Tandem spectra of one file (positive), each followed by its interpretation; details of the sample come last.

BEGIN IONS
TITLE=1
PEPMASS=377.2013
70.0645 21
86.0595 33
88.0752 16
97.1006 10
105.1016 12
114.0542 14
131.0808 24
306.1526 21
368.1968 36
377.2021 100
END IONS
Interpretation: Small ions: 88.0752 C4H10NO+, 86.0595 C4H8NO+, 70.0645 C4H8N+. Elutes at 196 s.

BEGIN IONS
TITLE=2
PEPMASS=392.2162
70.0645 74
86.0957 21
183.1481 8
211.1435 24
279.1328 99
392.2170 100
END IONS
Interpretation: Fragment formulas: 279.1328 C14H19N2O4+, 211.1435 C11H19N2O2+, 86.0957 C5H12N+, 70.0645 C4H8N+. Tentatively Ile-Pro-Tyr, CCC(C)C(N)C(=O)N1CCCC1C(=O)NC(Cc1ccc(O)cc1)C(=O)O or a related isomer (C20H29N3O5, [M+H]+). Likely class: Carboxylic acids and derivatives. Estimated probability 0.53. Elutes at 197 s.
Chance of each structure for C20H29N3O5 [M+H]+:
  Ile-Pro-Tyr, CCC(C)C(N)C(=O)N1CCCC1C(=O)NC(Cc1ccc(O)cc1)C(=O)O 29%
  Leu-Pro-Tyr, CC(C)CC(N)C(=O)N1CCCC1C(=O)NC(Cc1ccc(O)cc1)C(=O)O 15%
  none of these 56%

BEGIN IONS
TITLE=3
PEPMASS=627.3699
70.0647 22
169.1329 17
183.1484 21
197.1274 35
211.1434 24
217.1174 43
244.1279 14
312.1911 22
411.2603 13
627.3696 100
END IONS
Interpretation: Main product ions: 312.1911 C15H26N3O4+, 211.1434 C11H19N2O2+, 197.1274 C10H17N2O2+, 70.0647 C4H8N+. Tentatively CCC(C)C(NC(=O)C1CCCN1C(=O)C(N)C(C)C)C(=O)NC(C(=O)N1CCCC1C(=O)NC(C(=O)O)C(C)O)C(C)O or a related isomer (C29H50N6O9, [M+H]+). Likely class: Polypeptides. Estimated probability 0.52. Elutes at 202 s.
Chance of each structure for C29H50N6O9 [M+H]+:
  CCC(C)C(NC(=O)C1CCCN1C(=O)C(N)C(C)C)C(=O)NC(C(=O)N1CCCC1C(=O)NC(C(=O)O)C(C)O)C(C)O 12%
  CC(C)CC(NC(=O)C1CCCN1C(=O)C(N)C(C)C)C(=O)NC(C(=O)N1CCCC1C(=O)NC(C(=O)O)C(C)O)C(C)O (in silico) 3%
  none of these 85%

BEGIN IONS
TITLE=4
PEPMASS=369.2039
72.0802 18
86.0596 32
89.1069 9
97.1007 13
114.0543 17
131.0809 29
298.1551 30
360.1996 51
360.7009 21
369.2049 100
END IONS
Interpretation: Small ions: 97.1007 C7H13+, 86.0596 C4H8NO+, 72.0802 C4H10N+. Elutes at 205 s.

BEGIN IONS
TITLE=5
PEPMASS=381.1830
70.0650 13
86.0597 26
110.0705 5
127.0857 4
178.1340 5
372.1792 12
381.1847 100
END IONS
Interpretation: Small ions: 86.0597 C4H8NO+, 70.0650 C4H8N+. Elutes at 207 s.

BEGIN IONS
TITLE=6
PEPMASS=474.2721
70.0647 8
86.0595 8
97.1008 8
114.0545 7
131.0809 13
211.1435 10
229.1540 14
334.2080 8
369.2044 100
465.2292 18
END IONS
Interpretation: Small ions: 97.1008 C7H13+, 86.0595 C4H8NO+, 70.0647 C4H8N+. Elutes at 208 s.

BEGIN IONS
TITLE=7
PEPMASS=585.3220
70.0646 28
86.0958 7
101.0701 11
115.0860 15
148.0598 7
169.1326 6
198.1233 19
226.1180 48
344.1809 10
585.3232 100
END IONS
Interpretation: Peaks explained: 226.1180 C10H16N3O3+, 70.0646 C4H8N+. Tentatively CC(C)CC(NC(=O)C(CCC(N)=O)NC(=O)C1CCCN1C(=O)C(N)C(C)C)C(=O)NC(CCC(=O)O)C(=O)O or a related isomer (C26H44N6O9, [M+H]+). Likely class: Polypeptides. Estimated probability 0.52. Elutes at 212 s.
Chance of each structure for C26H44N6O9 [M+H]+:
  CC(C)CC(NC(=O)C(CCC(N)=O)NC(=O)C1CCCN1C(=O)C(N)C(C)C)C(=O)NC(CCC(=O)O)C(=O)O 11%
  none of these 89%

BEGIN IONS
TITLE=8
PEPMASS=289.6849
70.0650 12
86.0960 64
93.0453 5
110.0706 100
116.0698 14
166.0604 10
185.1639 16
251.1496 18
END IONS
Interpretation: Small ions: 86.0960 C5H12N+, 70.0650 C4H8N+. Elutes at 213 s.

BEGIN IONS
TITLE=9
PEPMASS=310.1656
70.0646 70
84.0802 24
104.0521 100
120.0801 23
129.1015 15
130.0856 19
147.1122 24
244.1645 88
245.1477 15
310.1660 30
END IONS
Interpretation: Small ions: 84.0802 C5H10N+, 70.0646 C4H8N+. Elutes at 213 s.

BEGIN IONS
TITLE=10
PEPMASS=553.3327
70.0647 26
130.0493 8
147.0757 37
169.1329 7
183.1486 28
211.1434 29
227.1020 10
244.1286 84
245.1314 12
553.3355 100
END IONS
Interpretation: Peaks explained: 244.1286 C10H18N3O4+, 147.0757 C5H11N2O3+. Tentatively CC(C)CC(N)C(=O)N1CCCC1C(=O)NC(C(=O)N1CCCC1C(=O)NC(CCC(N)=O)C(=O)O)C(C)C or a related isomer (C26H44N6O7, [M+H]+). Estimated probability 0.54. Elutes at 227 s.
Chance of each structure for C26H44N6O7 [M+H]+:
  CC(C)CC(N)C(=O)N1CCCC1C(=O)NC(C(=O)N1CCCC1C(=O)NC(CCC(N)=O)C(=O)O)C(C)C 54%
  none of these 46%

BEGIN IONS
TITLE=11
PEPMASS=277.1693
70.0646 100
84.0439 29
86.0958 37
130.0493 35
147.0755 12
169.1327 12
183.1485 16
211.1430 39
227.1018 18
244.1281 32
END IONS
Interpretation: Small ions: 86.0958 C5H12N+, 70.0646 C4H8N+. Elutes at 228 s.

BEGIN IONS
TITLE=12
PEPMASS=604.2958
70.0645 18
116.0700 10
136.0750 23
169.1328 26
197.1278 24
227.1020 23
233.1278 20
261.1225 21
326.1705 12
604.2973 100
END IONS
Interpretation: Main product ions: 227.1020 C10H15N2O4+, 197.1278 C10H17N2O2+, 169.1328 C9H17N2O+. [M+H]+ of C29H41N5O9; probably beta-casochemotide-1, CC(C)C(NC(=O)C1CCCN1C(=O)C(N)Cc1ccc(O)cc1)C(=O)NC(CCC(=O)O)C(=O)N1CCCC1C(=O)O or a near isomer. Likely class: Polypeptides. Estimated probability 0.76. Elutes at 235 s.
Chance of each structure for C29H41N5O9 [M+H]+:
  beta-casochemotide-1, CC(C)C(NC(=O)C1CCCN1C(=O)C(N)Cc1ccc(O)cc1)C(=O)NC(CCC(=O)O)C(=O)N1CCCC1C(=O)O 76%
  none of these 24%

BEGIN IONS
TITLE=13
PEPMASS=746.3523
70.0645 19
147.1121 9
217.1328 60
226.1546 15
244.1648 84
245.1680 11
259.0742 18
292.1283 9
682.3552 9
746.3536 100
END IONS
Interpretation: Assigned ions: 244.1648 C11H22N3O3+, 217.1328 C13H17N2O+, 70.0645 C4H8N+. Likely formula C35H51N7O9S ([M+H]+, ion C35H52N7O9S+). Likely class: Polypeptides. Estimated probability 0.87. Elutes at 237 s.
Chance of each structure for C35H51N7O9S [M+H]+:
  CS(=O)CCC(NC(=O)C1CCC(=O)N1)C(=O)N1CCCC1C(=O)NC(Cc1ccccc1)C(=O)N1CCCC1C(=O)NC(CCCCN)C(=O)O (in silico) 20%
  none of these 80%

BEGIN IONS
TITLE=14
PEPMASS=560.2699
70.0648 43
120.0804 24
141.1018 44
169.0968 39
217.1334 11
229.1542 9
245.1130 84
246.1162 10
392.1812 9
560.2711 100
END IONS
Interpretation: Main product ions: 245.1130 C10H17N2O5+, 141.1018 C7H13N2O+, 70.0648 C4H8N+. [M+H]+ of C27H37N5O8; probably CC(N)C(=O)N1CCCC1C(=O)NC(Cc1ccccc1)C(=O)N1CCCC1C(=O)NC(CCC(=O)O)C(=O)O or a near isomer. Likely class: Polypeptides. Estimated probability 0.76. Elutes at 243 s.
Chance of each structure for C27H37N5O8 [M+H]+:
  CC(N)C(=O)N1CCCC1C(=O)NC(Cc1ccccc1)C(=O)N1CCCC1C(=O)NC(CCC(=O)O)C(=O)O 76%
  none of these 24%

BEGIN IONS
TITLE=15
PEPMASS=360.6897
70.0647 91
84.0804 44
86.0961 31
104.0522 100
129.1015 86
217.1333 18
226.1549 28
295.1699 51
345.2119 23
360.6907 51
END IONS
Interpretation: Small ions: 86.0961 C5H12N+, 84.0804 C5H10N+, 70.0647 C4H8N+. Elutes at 244 s.

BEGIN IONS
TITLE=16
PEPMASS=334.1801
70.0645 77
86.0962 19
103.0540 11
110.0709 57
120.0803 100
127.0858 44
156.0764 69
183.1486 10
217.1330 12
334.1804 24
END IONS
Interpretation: Small ions: 103.0540 C8H7+, 86.0962 C5H12N+, 70.0645 C4H8N+. Elutes at 245 s.

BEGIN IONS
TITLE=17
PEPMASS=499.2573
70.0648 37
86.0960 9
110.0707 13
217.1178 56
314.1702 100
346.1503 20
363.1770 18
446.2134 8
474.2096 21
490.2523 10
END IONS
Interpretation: Small ions: 86.0960 C5H12N+, 70.0648 C4H8N+. Elutes at 247 s.

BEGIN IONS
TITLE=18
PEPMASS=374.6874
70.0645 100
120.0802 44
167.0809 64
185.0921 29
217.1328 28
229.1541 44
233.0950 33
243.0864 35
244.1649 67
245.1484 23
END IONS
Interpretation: Small ions: 70.0645 C4H8N+. Elutes at 247 s.

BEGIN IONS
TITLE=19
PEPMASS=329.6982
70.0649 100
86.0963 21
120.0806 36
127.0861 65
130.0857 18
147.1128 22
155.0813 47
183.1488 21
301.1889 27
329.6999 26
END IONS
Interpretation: Small ions: 120.0806 C8H10N+, 86.0963 C5H12N+, 70.0649 C4H8N+. Elutes at 249 s.

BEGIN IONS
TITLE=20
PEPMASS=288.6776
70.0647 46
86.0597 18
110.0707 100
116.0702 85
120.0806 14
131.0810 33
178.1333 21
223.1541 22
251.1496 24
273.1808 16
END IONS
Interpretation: Small ions: 86.0597 C4H8NO+, 70.0647 C4H8N+. Elutes at 253 s.

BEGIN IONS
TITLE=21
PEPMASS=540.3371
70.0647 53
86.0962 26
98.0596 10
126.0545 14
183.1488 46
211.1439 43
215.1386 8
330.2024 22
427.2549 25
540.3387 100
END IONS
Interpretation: Peaks explained: 211.1439 C11H19N2O2+, 126.0545 C6H8NO2+, 86.0962 C5H12N+, 70.0647 C4H8N+. Tentatively CCC(C)C(N)C(=O)N1CCCC1C(=O)N1CCCC1C(=O)NC(CC(C)C)C(=O)NC(C(=O)O)C(C)O or a related isomer (C26H45N5O7, [M+H]+). Estimated probability 0.52. Elutes at 254 s.
Chance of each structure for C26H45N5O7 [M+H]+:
  CCC(C)C(N)C(=O)N1CCCC1C(=O)N1CCCC1C(=O)NC(CC(C)C)C(=O)NC(C(=O)O)C(C)O 28%
  CCC(C)C(N)C(=O)N1CCCC1C(=O)N1CCCC1C(=O)NC(C(=O)NC(C(=O)O)C(C)O)C(C)CC (in silico) 3%
  CC(C)CC(N)C(=O)N1CCCC1C(=O)N1CCCC1C(=O)NC(CC(C)C)C(=O)NC(C(=O)O)C(C)O (in silico) 3%
  none of these 66%

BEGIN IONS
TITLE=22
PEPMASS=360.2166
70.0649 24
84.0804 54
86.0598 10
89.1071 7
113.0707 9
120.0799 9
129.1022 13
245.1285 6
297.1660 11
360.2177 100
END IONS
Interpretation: Small ions: 86.0598 C4H8NO+, 84.0804 C5H10N+, 70.0649 C4H8N+. Elutes at 256 s.

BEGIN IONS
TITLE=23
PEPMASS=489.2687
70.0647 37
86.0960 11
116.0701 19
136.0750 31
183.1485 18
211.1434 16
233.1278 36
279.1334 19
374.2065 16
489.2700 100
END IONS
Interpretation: Main product ions: 233.1278 C13H17N2O2+, 136.0750 C8H10NO+, 70.0647 C4H8N+. Tentatively CC(C)CC(N)C(=O)N1CCCC1C(=O)NC(Cc1ccc(O)cc1)C(=O)N1CCCC1C(=O)O or a related isomer (C25H36N4O6, [M+H]+). Estimated probability 0.55. Elutes at 258 s.
Chance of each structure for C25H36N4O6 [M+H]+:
  CC(C)CC(N)C(=O)N1CCCC1C(=O)NC(Cc1ccc(O)cc1)C(=O)N1CCCC1C(=O)O 55%
  CCC(C)C(N)C(=O)N1CCCC1C(=O)NC(Cc1ccc(O)cc1)C(=O)N1CCCC1C(=O)O (in silico) 4%
  none of these 41%

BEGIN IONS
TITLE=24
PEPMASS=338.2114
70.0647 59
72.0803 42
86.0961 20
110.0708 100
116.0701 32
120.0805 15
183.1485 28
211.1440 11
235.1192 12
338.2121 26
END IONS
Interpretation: Small ions: 116.0701 C5H10NO2+, 72.0803 C4H10N+, 70.0647 C4H8N+. Elutes at 258 s.

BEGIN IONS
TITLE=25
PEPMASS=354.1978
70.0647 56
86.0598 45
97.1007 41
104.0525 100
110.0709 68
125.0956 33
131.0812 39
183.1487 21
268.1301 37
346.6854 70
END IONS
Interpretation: Small ions: 97.1007 C7H13+, 86.0598 C4H8NO+, 70.0647 C4H8N+. Elutes at 260 s.

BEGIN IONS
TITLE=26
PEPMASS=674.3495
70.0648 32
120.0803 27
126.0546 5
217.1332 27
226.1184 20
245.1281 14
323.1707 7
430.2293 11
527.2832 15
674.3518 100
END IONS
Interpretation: Assigned ions: 217.1332 C13H17N2O+, 120.0803 C8H10N+, 70.0648 C4H8N+. [M+H]+ of C32H47N7O9; probably CC(C)C(NC(=O)C(CO)NC(=O)C(CCC(N)=O)NC(=O)C1CCCN1C(=O)C1CCCN1C(=O)C(N)Cc1ccccc1)C(=O)O or a near isomer. Likely class: Polypeptides. Estimated probability 0.76. Elutes at 262 s.
Chance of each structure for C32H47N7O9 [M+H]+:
  CC(C)C(NC(=O)C(CO)NC(=O)C(CCC(N)=O)NC(=O)C1CCCN1C(=O)C1CCCN1C(=O)C(N)Cc1ccccc1)C(=O)O 76%
  none of these 24%

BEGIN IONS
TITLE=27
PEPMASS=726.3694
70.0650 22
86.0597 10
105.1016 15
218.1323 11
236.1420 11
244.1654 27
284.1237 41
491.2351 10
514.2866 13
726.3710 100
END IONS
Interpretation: Small ions: 105.1016 C4H13N2O+, 86.0597 C4H8NO+, 70.0650 C4H8N+. Elutes at 262 s.

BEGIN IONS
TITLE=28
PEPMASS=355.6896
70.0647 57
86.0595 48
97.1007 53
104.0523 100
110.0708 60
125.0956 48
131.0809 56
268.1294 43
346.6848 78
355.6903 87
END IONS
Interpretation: Small ions: 97.1007 C7H13+, 86.0595 C4H8NO+, 70.0647 C4H8N+. Elutes at 262 s.

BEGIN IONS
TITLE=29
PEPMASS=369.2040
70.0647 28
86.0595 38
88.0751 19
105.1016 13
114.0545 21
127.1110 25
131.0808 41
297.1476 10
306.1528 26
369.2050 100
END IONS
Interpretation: Small ions: 88.0751 C4H10NO+, 86.0595 C4H8NO+, 70.0647 C4H8N+. Elutes at 265 s.

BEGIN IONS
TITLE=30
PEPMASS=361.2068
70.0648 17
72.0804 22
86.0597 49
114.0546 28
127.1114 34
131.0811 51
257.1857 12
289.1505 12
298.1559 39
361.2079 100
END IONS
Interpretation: Small ions: 86.0597 C4H8NO+, 72.0804 C4H10N+, 70.0648 C4H8N+. Elutes at 268 s.

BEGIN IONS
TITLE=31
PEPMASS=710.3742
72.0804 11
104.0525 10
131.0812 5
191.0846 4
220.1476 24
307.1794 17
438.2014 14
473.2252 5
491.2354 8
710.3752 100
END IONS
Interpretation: Main product ions: 438.2014 C16H32N5O7S+, 220.1476 C9H22N3OS+, 72.0804 C4H10N+. Likely formula C29H55N7O11S ([M+H]+, ion C29H56N7O11S+). Estimated probability 0.74. Elutes at 268 s.

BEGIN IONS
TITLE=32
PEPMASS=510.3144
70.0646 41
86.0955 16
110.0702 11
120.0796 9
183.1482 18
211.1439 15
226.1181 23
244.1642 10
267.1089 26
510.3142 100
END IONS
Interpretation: Small ions: 86.0955 C5H12N+, 70.0646 C4H8N+. Tentative formulas, best first: C26H44N3O7+, score 0.10. Elutes at 272 s.

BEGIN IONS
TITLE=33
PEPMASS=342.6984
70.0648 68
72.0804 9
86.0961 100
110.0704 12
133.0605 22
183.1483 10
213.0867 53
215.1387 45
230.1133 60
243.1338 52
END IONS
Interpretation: Small ions: 86.0961 C5H12N+, 72.0804 C4H10N+, 70.0648 C4H8N+. Elutes at 277 s.

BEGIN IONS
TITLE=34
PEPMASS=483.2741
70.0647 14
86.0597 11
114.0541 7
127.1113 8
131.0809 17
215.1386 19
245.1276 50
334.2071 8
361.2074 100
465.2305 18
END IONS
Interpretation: Small ions: 86.0597 C4H8NO+, 70.0647 C4H8N+. Elutes at 279 s.

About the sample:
Sample origin: Burkholderia multivorans
Acquired on: impact II
Sample metadata: extract: solid-phase extraction; strain: CF1; time: 24 h; treatment: untreated control; medium: LB
Dataset: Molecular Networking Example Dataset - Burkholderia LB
Tags: Burkholderia, ornibactin
